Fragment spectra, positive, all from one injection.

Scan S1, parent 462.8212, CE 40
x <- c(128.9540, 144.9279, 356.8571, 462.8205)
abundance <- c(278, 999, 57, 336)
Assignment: Reads as inorganic or metal-containing ion. Confidence 0.80. Retention 16.3 min.

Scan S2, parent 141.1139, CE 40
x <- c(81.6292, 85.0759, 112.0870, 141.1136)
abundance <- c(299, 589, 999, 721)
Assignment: [M+H]+ of C6H12N4; probably Methenamine, C1N2CN3CN1CN(C2)C3 or a near isomer. Confidence 0.75. Retention 16.4 min.
Candidates for C6H12N4 [M+H]+, with the chance of each: Methenamine, C1N2CN3CN1CN(C2)C3, p=38%; 1,3,5-triazatricyclo[3.3.1.03,7]nonan-7-amine, NC12CN3CN(CN1C3)C2, p=3%; not listed, p=59%

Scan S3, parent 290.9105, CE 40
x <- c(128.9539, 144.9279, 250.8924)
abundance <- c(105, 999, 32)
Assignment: Reads as inorganic or metal-containing ion. Confidence 0.80. The spectrum may be mixed. Retention 16.4 min.

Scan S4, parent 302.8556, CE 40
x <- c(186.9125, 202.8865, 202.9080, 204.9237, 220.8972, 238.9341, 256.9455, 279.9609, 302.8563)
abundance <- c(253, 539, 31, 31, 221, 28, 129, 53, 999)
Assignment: Reads as inorganic or metal-containing ion. Confidence 0.80. Retention 16.5 min.

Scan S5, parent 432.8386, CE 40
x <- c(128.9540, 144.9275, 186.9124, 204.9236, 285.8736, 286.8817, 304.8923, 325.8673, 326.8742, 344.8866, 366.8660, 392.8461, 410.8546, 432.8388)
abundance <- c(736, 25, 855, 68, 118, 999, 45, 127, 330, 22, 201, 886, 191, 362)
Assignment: Reads as inorganic or metal-containing ion. Confidence 0.80. Retention 16.3 min.

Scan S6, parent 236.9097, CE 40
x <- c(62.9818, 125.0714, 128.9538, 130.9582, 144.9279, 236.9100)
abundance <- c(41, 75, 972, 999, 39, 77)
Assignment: Reads as inorganic or metal-containing ion. Confidence 0.80. Retention 16.4 min.

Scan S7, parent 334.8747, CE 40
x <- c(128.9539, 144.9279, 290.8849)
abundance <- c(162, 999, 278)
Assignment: Reads as inorganic or metal-containing ion. Confidence 0.80. Retention 16.4 min.

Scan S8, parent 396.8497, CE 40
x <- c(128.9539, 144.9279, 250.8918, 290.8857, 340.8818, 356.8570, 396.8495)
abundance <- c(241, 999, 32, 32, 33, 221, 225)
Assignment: Reads as inorganic or metal-containing ion. Confidence 0.80. Retention 16.3 min.

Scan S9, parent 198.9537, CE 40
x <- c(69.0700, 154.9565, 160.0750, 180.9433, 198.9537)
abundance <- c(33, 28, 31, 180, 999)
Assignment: Ion formula probably CH6NaO6P2+. Likely class: Organic phosphonic acids and derivatives. Confidence 0.54. Retention 16.4 min.
Candidates for CH6O6P2 [M+Na]+, with the chance of each: Medronic acid, O=P(O)(O)CP(=O)(O)O, p=49%; not listed, p=51%

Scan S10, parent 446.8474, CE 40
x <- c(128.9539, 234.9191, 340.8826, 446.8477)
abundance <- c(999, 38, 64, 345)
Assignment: Reads as inorganic or metal-containing ion. Confidence 0.80. Retention 16.3 min.

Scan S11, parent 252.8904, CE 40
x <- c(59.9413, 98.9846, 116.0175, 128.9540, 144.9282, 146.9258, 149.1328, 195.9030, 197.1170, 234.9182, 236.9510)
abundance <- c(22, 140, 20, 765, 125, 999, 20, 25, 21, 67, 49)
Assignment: Reads as inorganic or metal-containing ion. Confidence 0.80. The spectrum may be mixed. Retention 16.5 min.

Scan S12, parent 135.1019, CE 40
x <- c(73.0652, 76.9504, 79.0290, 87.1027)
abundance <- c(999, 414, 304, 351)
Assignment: Ion C6H15O3+, likely [M+H]+ of C6H14O3; structure open. Retention 16.4 min.

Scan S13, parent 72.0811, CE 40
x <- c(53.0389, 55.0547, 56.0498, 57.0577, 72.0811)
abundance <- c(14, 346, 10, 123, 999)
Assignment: Ion C4H10N+, likely [M+H]+ of C4H9N; structure open. Confidence 0.92. Retention 16.3 min.
Candidates, with the chance of each: Pyrrolidine, C1CCNC1 as [M+H]+, p=26%; 1-amino-2-methylpropan-2-ol, CC(C)(O)CN as [M+H-H2O]+, p=5%; not listed, p=69%

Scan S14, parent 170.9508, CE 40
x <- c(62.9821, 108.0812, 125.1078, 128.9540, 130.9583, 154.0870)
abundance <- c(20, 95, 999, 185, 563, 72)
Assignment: No annotation. The spectrum may be mixed. Retention 16.3 min.

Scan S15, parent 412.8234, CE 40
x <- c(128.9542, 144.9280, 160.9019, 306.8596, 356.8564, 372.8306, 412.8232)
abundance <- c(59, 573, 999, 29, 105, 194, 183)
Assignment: Reads as inorganic or metal-containing ion. Confidence 0.80. Retention 16.5 min.

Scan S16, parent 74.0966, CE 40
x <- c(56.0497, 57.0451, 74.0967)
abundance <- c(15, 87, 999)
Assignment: Ion formula probably C4H12N+. This scan alone may not settle the call. Retention 16.5 min.

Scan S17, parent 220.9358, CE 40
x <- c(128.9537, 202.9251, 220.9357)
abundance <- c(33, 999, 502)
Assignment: Reads as inorganic or metal-containing ion. Confidence 0.80. Retention 16.4 min.

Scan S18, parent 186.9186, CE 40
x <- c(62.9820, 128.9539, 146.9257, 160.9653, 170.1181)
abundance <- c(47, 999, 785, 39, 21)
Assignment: Reads as inorganic or metal-containing ion. Confidence 0.80. Retention 16.4 min.

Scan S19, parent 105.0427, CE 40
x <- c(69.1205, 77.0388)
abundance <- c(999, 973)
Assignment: Composition C4H6N2Na+; not identified further. This ion alone may not settle the call. Retention 16.5 min.

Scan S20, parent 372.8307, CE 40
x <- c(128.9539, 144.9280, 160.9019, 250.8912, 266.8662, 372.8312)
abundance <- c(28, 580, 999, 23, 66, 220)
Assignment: Reads as inorganic or metal-containing ion. Confidence 0.80. Retention 16.5 min.

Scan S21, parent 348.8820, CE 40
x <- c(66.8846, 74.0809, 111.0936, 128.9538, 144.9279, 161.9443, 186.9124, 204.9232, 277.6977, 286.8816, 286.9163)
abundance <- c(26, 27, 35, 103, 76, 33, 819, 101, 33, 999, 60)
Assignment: Reads as inorganic or metal-containing ion. Confidence 0.80. Retention 16.4 min.

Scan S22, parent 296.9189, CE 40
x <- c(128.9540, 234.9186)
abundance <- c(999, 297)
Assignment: Reads as inorganic or metal-containing ion. This scan alone may not settle the call. Confidence 0.78. Retention 16.3 min.

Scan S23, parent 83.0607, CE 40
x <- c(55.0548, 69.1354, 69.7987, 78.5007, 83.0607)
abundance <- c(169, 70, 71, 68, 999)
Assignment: Composition C4H7N2+; not identified further. This scan alone may not settle the call. Retention 16.5 min.

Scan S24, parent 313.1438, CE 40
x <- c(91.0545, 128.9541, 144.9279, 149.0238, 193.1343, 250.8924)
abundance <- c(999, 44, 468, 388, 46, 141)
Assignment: [M+H]+ of C19H20O4; probably Benzyl butyl phthalate, CCCCOC(=O)c1ccccc1C(=O)OCc1ccccc1 or a near isomer. Likely class: Benzene and substituted derivatives. Confidence 0.82. Retention 16.4 min.
Candidates for C19H20O4 [M+H]+, with the chance of each: Benzyl butyl phthalate, CCCCOC(=O)c1ccccc1C(=O)OCc1ccccc1, p=82%; not listed, p=18%

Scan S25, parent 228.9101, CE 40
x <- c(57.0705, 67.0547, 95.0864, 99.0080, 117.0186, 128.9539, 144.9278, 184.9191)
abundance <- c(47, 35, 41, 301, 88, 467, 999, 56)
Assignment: Reads as inorganic or metal-containing ion. Confidence 0.80. Retention 16.4 min.

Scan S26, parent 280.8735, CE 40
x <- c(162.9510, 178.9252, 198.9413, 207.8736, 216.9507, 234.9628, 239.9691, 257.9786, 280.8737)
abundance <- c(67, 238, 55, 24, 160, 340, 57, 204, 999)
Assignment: Reads as inorganic or metal-containing ion. Confidence 0.80. Retention 16.4 min.

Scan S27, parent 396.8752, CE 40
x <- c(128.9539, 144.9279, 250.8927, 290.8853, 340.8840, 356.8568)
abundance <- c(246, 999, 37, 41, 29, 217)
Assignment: Reads as inorganic or metal-containing ion. Confidence 0.80. The spectrum may be mixed. Retention 16.4 min.

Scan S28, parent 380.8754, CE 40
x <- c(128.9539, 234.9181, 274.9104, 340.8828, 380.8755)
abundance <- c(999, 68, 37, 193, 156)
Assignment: Reads as inorganic or metal-containing ion. Confidence 0.80. Retention 16.3 min.

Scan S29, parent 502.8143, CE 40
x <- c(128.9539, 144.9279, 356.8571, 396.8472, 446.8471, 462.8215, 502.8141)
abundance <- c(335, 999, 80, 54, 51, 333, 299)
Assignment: Reads as inorganic or metal-containing ion. Confidence 0.80. Retention 16.4 min.

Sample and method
Acquired on: Thermo Q Exactive HF-X Orbitrap
Study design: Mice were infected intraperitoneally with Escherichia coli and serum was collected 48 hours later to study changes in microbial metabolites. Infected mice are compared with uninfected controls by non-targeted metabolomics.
Preparation in this study: Serum extracted with 10 volumes ice-cold 80% methanol with 13C6-hippuric acid internal standard; HILIC (SeQuant ZIC-pHILIC) LC-MS on Q Exactive HF-X, full MS with polarity switching; pooled QC with data-dependent MS/MS.
Run details: method: positive ion data-dependent MS/MS; run type: pooled QC; material: Blood (serum); chromatography: HILIC; SeQuant ZIC- pHILIC (150 x 2.1mm,5um)
Title: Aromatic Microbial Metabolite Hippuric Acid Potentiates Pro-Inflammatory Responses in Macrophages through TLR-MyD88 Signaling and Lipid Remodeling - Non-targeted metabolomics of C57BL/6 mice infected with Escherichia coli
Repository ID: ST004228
